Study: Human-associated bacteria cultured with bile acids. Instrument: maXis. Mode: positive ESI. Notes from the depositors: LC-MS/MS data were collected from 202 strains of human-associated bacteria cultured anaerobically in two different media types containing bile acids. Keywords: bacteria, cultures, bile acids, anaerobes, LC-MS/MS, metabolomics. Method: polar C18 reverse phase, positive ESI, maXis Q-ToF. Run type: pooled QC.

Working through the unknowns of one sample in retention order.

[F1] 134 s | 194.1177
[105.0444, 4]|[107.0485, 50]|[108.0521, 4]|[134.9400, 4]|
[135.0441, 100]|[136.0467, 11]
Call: The ion is C11H16NO2+. This scan alone may not settle the call.
Peak formulas, by exact mass: 107.0485: C7H7O+ loss of C4H9NO; 135.0441: C8H7O2+ loss of C3H9N

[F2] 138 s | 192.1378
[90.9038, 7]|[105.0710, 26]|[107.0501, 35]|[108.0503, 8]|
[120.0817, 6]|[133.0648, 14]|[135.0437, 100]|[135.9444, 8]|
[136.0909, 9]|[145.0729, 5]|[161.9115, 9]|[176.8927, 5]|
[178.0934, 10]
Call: The ion is C12H18NO+. This scan alone may not settle the call. Some main peaks are unassigned, so the spectrum may be mixed.

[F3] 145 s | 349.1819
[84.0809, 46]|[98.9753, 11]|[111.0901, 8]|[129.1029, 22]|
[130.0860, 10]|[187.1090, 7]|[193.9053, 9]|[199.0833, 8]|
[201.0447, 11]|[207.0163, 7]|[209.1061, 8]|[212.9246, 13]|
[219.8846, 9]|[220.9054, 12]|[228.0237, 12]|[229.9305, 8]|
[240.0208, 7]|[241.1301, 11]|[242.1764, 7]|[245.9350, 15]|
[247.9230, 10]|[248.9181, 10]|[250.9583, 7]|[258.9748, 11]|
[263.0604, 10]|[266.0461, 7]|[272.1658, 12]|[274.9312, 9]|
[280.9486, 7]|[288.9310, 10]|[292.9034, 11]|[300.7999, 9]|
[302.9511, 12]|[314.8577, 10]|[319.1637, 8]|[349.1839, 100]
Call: Best ion formula, uncertain: C18H23F2N4O+. This scan alone may not settle the call.

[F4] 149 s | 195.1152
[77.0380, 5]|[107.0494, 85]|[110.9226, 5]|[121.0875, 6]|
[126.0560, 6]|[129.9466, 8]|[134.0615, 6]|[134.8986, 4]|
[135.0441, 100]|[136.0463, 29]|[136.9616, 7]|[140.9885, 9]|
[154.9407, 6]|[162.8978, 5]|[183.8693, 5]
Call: Small ions: 77.0380 C6H5+. No formula scored well. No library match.

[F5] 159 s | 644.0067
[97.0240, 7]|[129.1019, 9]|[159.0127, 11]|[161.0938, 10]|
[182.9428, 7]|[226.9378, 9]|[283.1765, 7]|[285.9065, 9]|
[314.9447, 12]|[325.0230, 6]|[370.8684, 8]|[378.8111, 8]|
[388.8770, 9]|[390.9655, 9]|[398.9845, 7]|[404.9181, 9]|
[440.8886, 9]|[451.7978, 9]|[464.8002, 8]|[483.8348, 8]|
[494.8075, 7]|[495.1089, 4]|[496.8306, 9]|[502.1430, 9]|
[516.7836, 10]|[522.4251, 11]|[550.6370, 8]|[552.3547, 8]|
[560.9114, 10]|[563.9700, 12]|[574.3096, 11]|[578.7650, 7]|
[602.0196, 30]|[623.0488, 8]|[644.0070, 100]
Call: Likely inorganic or metal-containing ion.

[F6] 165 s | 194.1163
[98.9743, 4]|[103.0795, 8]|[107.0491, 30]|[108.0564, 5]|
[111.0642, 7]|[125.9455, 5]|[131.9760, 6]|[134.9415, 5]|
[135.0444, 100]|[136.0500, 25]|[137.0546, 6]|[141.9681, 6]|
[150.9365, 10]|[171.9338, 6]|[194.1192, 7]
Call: The ion is C11H16NO2+. This scan alone may not settle the call.
Chance of each structure: (4-carboxyphenyl)methyl-trimethylazanium, C[N+](C)(C)Cc1ccc(C(=O)O)cc1 as [M]+ 0.13; 2-phenyl-2-(trimethylazaniumyl)acetate, C[N+](C)(C)C(C(=O)[O-])c1ccccc1 as [M+H]+ 0.03; C[N+](C)(C)CC(=O)c1ccc(O)cc1 as [M]+ (in silico) 0.03; other 0.81
Peak formulas, by exact mass: 107.0491: C7H7O+ loss of C4H9NO; 135.0444: C8H7O2+ loss of C3H9N; 194.1192: precursor

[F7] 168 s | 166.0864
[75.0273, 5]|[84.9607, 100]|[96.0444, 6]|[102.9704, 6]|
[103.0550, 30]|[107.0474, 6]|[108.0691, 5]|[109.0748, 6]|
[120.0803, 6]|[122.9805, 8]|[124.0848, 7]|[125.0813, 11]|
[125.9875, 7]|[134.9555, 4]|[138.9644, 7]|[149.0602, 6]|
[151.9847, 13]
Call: Best ion formula, uncertain: C9H12NO2+. Some main peaks are unassigned, so the spectrum may be mixed.

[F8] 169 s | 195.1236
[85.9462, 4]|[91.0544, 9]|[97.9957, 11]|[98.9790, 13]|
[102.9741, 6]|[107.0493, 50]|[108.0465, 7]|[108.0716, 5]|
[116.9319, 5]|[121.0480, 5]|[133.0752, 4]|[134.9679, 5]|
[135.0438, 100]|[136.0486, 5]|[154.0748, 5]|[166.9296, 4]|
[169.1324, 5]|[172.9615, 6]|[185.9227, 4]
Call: No formula scored well. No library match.

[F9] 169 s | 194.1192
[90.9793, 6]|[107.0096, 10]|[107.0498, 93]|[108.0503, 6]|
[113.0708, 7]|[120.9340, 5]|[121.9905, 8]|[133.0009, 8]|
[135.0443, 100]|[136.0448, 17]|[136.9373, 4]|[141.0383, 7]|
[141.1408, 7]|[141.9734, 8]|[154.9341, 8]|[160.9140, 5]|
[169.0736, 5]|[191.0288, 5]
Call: Small ions: 107.0498 C7H7O+. No formula scored well. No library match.

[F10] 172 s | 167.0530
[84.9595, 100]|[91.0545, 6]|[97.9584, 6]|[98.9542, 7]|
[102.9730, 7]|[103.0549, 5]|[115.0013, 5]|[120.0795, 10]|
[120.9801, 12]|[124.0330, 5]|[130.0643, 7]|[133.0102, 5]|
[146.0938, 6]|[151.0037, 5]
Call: Small ions: 103.0549 C8H7+, 91.0545 C7H7+. No formula scored well. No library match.

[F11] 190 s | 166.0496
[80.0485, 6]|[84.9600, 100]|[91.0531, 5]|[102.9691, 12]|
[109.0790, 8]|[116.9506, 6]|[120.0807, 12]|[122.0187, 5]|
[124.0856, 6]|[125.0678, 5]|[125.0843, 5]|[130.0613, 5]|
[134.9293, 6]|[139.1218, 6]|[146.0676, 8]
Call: Best ion formula, uncertain: C8H8NO3+. This spectrum alone may not be enough to confirm it. Some main peaks are unassigned, so the spectrum may be mixed.

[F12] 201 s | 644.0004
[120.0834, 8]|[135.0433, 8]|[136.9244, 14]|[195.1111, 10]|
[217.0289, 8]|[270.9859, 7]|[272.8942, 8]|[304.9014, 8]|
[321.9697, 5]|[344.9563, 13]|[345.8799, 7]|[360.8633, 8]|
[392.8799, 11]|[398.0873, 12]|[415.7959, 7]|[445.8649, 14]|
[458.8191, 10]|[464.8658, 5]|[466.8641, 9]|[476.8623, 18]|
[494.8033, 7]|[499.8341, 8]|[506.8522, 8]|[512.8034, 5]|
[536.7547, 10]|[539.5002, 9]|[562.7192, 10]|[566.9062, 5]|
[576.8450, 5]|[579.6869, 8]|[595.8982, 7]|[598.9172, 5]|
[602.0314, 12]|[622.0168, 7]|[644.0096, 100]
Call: Likely inorganic or metal-containing ion.

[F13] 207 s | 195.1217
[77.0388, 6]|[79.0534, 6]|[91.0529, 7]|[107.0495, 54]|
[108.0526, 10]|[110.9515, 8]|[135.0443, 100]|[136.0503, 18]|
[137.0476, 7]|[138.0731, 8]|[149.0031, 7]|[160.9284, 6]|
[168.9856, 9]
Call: The ion is C11H16NO2+. The selected precursor is its M+1 isotope peak.

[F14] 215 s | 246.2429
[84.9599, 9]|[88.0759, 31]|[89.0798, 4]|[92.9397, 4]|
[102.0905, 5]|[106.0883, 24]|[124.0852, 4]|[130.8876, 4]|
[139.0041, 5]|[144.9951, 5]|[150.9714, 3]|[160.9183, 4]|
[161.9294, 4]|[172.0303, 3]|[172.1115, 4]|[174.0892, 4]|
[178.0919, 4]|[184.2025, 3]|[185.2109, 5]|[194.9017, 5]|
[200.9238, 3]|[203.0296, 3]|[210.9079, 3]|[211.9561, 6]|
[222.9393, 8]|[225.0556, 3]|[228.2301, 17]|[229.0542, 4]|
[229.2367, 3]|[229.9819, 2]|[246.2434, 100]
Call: The ion is C14H32NO2+.

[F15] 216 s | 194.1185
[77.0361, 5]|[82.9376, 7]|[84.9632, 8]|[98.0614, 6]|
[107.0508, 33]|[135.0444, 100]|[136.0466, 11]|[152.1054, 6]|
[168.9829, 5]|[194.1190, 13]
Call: The ion is C11H16NO2+. This scan alone may not settle the call.
Chance of each structure: (4-carboxyphenyl)methyl-trimethylazanium, C[N+](C)(C)Cc1ccc(C(=O)O)cc1 as [M]+ 0.13; 2-phenyl-2-(trimethylazaniumyl)acetate, C[N+](C)(C)C(C(=O)[O-])c1ccccc1 as [M+H]+ 0.03; C[N+](C)(C)CC(=O)c1ccc(O)cc1 as [M]+ (in silico) 0.03; other 0.81
Peak formulas, by exact mass: 135.0444: C8H7O2+ loss of C3H9N; 194.1190: precursor

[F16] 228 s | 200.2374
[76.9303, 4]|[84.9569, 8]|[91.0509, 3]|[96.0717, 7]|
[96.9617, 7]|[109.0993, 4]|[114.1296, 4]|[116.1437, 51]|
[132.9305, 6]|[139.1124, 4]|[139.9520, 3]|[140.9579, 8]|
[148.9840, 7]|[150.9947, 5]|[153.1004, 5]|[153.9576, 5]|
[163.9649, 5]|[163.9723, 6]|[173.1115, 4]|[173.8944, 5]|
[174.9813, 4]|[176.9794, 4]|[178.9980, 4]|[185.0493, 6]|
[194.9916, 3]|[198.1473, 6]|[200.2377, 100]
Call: The ion is C13H30N+.
